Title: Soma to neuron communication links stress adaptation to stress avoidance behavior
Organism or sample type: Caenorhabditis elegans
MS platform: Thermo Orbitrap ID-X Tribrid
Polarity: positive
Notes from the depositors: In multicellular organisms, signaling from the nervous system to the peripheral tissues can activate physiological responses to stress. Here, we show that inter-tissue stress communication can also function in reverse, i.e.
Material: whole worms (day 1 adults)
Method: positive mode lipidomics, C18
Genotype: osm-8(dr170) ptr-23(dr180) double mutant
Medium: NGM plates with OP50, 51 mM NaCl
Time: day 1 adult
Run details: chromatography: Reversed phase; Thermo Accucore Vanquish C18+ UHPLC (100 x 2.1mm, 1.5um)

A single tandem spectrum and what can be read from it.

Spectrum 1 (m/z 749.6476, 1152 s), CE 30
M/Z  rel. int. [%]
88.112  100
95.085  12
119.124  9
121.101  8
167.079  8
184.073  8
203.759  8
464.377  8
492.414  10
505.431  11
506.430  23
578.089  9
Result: Composition C46H86NO6+; not identified further. The selected precursor is its M+1 isotope peak. (p = 0.92)
